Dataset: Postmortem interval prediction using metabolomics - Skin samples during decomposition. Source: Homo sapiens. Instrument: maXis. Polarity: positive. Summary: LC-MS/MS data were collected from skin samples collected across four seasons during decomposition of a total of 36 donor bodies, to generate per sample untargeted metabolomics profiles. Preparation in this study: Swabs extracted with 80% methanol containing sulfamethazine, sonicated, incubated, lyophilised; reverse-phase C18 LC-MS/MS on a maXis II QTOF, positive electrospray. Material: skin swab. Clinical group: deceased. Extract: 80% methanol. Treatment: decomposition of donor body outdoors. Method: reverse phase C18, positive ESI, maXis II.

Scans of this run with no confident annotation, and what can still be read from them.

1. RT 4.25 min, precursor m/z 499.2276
257.118 : 3
259.094 : 7 (C13H16NaO4+)
261.052 : 5
261.108 : 100 (C13H18NaO4+)
262.110 : 15
263.107 : 3
437.172 : 2
497.112 : 4
497.145 : 5
497.199 : 18
What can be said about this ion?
Ion formula probably C26H36NaO8+.

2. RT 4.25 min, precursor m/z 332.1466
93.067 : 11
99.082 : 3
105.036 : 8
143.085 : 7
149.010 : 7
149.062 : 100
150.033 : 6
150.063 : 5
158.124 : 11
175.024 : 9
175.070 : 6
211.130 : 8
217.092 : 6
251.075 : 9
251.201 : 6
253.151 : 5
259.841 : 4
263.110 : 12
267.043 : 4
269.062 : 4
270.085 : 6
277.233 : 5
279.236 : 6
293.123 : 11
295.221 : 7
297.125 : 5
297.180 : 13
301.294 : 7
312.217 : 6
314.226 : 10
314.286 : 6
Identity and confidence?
Composition C18H22NO5+; not identified further. A better scan would help confirm this.

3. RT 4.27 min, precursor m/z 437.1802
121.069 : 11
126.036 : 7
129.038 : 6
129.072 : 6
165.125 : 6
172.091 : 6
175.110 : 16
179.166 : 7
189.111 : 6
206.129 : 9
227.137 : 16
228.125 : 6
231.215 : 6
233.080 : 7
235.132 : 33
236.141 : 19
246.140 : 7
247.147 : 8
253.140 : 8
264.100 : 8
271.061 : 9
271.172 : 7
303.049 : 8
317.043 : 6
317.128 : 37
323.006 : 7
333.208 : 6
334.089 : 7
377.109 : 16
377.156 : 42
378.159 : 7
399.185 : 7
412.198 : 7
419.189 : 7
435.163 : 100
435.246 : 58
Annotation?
Ion formula probably C20H30NaO9+. A better scan would help confirm this.

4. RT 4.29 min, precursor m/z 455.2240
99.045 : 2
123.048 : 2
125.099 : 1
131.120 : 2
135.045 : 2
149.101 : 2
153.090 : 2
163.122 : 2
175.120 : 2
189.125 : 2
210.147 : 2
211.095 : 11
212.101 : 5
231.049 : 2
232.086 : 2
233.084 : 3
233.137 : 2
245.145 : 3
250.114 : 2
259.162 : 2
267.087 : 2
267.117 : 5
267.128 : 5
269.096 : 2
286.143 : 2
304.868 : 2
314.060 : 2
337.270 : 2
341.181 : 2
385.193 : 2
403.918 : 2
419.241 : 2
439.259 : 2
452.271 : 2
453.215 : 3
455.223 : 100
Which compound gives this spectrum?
Ion formula probably C21H36NaO9+. This ion alone may not settle the call.

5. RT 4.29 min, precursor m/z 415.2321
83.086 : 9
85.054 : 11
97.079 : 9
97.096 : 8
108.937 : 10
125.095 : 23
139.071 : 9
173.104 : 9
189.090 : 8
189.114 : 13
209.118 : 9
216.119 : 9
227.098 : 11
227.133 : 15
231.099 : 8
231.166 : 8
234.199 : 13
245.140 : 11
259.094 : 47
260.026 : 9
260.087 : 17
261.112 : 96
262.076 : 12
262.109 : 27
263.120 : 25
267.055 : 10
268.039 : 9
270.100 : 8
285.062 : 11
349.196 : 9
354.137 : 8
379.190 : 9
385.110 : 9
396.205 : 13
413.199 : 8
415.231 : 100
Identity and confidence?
Ion formula probably C21H35O8+. This ion alone may not settle the call. Much of the strong signal is not assigned to this ion.

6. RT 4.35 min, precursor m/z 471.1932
95.088 : 4
98.060 : 4
108.063 : 3
158.141 : 3
176.984 : 3
179.043 : 3
225.043 : 5
227.049 : 6
227.117 : 6
228.049 : 5
229.141 : 4
231.123 : 3
233.076 : 29 (C11H14NaO4+)
234.041 : 3
234.079 : 4
236.073 : 3
245.070 : 5
254.079 : 5
259.097 : 7
260.078 : 3
261.109 : 100 (C13H18NaO4+)
262.060 : 4
262.107 : 7
263.073 : 6
281.093 : 4
301.102 : 10 (C15H18NaO5+)
303.068 : 4
319.102 : 5
353.203 : 3
363.676 : 4
365.154 : 4
384.887 : 4
419.233 : 3
451.133 : 3
457.138 : 3
471.191 : 35
Identity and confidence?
Ion C24H32NaO8+, likely [M+Na]+ of C24H32O8; structure open. A better scan would help confirm this.

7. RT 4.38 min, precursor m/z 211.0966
83.089 : 5
86.058 : 4
105.032 : 54 (C7H5O+ benzoyl)
106.029 : 4
107.078 : 5
108.053 : 5
111.068 : 4
123.013 : 4
123.050 : 4
130.072 : 5
135.121 : 5
137.091 : 3
139.010 : 4
149.059 : 100 (C9H9O2+ (C2H6O2 lost))
150.053 : 21
153.048 : 4
162.000 : 3
165.123 : 10
171.099 : 3
173.994 : 4
175.100 : 2
175.140 : 3
193.126 : 24
194.117 : 4
211.093 : 14
What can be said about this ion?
Likely 2-(2-Hydroxyethoxy)ethyl benzoate, O=C(OCCOCCO)c1ccccc1 (C11H14O4, [M+H]+). A better scan would help confirm this.
Candidates for C11H14O4 [M+H]+, with the chance of each: 0.76 2-(2-Hydroxyethoxy)ethyl benzoate, O=C(OCCOCCO)c1ccccc1; 0.24 not listed

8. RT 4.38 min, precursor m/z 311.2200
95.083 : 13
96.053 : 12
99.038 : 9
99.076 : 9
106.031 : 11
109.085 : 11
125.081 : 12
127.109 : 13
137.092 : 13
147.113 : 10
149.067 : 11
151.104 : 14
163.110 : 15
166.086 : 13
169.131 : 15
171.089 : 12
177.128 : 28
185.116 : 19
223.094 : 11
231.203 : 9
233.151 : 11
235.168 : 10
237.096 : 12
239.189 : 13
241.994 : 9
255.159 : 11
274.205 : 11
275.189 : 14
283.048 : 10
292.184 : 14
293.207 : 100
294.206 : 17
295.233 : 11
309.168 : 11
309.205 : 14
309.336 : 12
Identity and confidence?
Losses from the precursor: C4H8 to 255.159.

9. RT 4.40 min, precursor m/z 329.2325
95.054 : 9
97.104 : 18
99.083 : 10
109.098 : 8
139.113 : 12 (C9H15O+)
149.107 : 9
155.106 : 21 (C9H15O2+)
157.075 : 10
157.120 : 40
158.129 : 13
163.114 : 13
167.108 : 11 (C10H15O2+)
167.142 : 8 (C11H19O+)
173.080 : 8 (C8H13O4+)
173.115 : 42
174.108 : 8
174.121 : 8
177.129 : 21 (C12H17O+)
189.111 : 19 (C9H17O4+)
191.109 : 10
193.120 : 13
195.143 : 15
211.135 : 57 (C12H19O3+)
212.138 : 14
223.117 : 8
257.176 : 9 (C14H25O4+ (C4H8O lost))
275.206 : 32
293.105 : 8
293.153 : 14
293.210 : 100 (C18H29O3+ (2 H2O lost))
294.216 : 58
295.220 : 11
309.219 : 8
311.220 : 51 (C18H31O4+ (H2O lost))
312.222 : 21
327.206 : 8
Annotation?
Ion formula probably C18H33O5+. A better scan would help confirm this.

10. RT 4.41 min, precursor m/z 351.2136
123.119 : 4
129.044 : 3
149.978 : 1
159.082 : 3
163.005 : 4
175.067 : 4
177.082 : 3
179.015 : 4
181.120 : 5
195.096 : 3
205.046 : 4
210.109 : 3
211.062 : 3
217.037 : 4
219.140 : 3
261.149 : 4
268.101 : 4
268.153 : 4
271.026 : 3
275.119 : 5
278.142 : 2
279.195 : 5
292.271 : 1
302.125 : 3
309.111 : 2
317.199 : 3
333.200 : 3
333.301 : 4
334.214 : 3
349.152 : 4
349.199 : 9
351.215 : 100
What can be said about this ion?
Ion formula probably C20H31O5+. A better scan would help confirm this.

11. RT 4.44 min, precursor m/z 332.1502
105.021 : 13
107.079 : 9
140.122 : 8
149.059 : 100 (C9H9O2+)
150.052 : 15
151.059 : 9 (C5H11O5+)
165.124 : 11
173.118 : 9 (C9H17O3+)
174.115 : 10
194.106 : 8
195.165 : 7
199.070 : 8
199.118 : 8
211.132 : 8 (C12H19O3+)
212.111 : 8
213.128 : 7 (C15H17O+)
215.152 : 10
233.027 : 7
241.165 : 11
248.209 : 11
249.090 : 9 (C17H13O2+ (CH9NO3 lost))
253.024 : 6
260.099 : 7
269.087 : 9
277.214 : 11
293.161 : 15
293.230 : 6
294.219 : 6
295.231 : 11
306.884 : 5
312.217 : 6
313.222 : 14
313.255 : 12
314.275 : 7
316.123 : 5
316.151 : 5
What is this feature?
Composition C18H22NO5+; not identified further. A better scan would help confirm this.
Candidates for C18H18O5 [M+NH4]+, with the chance of each: 0.30 Diethylene glycol dibenzoate, O=C(OCCOCCOC(=O)c1ccccc1)c1ccccc1; 0.70 not listed

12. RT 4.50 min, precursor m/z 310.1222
99.987 : 11
100.022 : 80 (C4H6NS+)
101.026 : 8
102.018 : 6
107.081 : 7
116.015 : 50
118.030 : 17 (C7H4NO+)
138.096 : 6
159.099 : 6
160.994 : 6
165.133 : 7
166.956 : 100 (C3H4O4PS+)
168.977 : 6
169.122 : 6
179.107 : 9
184.959 : 7
191.073 : 6
194.122 : 6
195.110 : 9
198.002 : 12
209.116 : 6
211.133 : 11
223.019 : 37 (C7H12O4PS+ (C5H13N lost))
225.086 : 7
233.157 : 7
247.165 : 10
254.057 : 29
255.039 : 12
275.191 : 11
279.078 : 34 (C11H20O4PS+ (CH5N lost))
291.196 : 8
292.218 : 6
293.170 : 10
293.193 : 9
308.229 : 8
310.121 : 72 (precursor)
What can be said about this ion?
Ion C12H25NO4PS+, likely [M+H]+ of C12H24NO4PS; structure open. A better scan would help confirm this.

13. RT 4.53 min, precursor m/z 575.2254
133.082 : 2
160.975 : 2
233.076 : 4 (C11H14NaO4+)
261.049 : 5 (C15H10NaO3+)
261.108 : 40 (C13H18NaO4+)
262.112 : 6
335.148 : 2
335.184 : 7
337.012 : 4
337.103 : 100 (C18H18NaO5+)
338.044 : 3
338.106 : 14
365.133 : 35 (C20H22NaO5+)
366.100 : 3
366.142 : 6
367.117 : 2
381.052 : 3
439.212 : 2
Best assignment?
Ion C31H36NaO9+, likely [M+Na]+ of C31H36O9; structure open.

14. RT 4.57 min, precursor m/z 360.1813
95.088 : 19
96.083 : 11
105.033 : 15 (C7H5O+)
131.823 : 11
141.098 : 9
143.106 : 9 (C8H15O2+)
147.080 : 10 (C10H11O+)
158.115 : 9
161.065 : 9
163.074 : 100 (C10H11O2+)
169.078 : 8
173.115 : 10
181.073 : 9
189.086 : 9
189.116 : 12
199.112 : 9 (C14H15O+)
201.115 : 16
205.125 : 11
209.140 : 7
213.094 : 6
221.903 : 8
245.139 : 10 (C12H21O5+)
246.157 : 9
247.070 : 9
255.051 : 9
258.157 : 9
263.194 : 9
277.221 : 7
302.013 : 7
322.221 : 8
340.227 : 7
341.250 : 10
343.145 : 6
343.214 : 10
358.300 : 7
360.182 : 6 (precursor)
Annotation?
Ion formula probably C20H26NO5+. A better scan would help confirm this.

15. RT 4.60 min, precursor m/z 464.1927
89.055 : 53
95.033 : 67 (C2H7O4+)
105.036 : 58
121.035 : 70
140.032 : 52
147.080 : 76 (C10H11O+)
149.046 : 46 (C5H9O5+)
149.060 : 100 (C9H9O2+)
149.958 : 67
169.074 : 62
201.123 : 61
209.124 : 47
231.042 : 48
236.991 : 71
239.079 : 64
255.131 : 53
258.158 : 61
259.154 : 49 (C13H23O5+)
277.102 : 47
283.101 : 50 (C10H19O9+)
285.062 : 46 (C12H13O8+)
305.076 : 50
305.126 : 53
306.126 : 67
311.087 : 53
331.145 : 50
335.194 : 70
341.107 : 82
346.188 : 61
360.124 : 47 (C22H18NO4+)
389.078 : 60
393.201 : 50
405.213 : 66
447.132 : 49
461.253 : 69
462.300 : 63
Which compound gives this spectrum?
Ion formula probably C23H30NO9+. A better scan would help confirm this.

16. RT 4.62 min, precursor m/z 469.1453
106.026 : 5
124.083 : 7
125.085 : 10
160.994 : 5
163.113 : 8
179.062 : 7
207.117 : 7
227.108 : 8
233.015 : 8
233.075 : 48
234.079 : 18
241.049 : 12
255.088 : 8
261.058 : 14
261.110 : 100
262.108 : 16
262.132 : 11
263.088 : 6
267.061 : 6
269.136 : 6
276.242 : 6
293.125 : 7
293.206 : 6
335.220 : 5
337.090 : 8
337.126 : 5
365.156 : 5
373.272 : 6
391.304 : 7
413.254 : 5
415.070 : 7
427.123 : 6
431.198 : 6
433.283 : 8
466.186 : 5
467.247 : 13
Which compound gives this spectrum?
Tentative formulas, best first: C20H25N2O11+ 0.09.
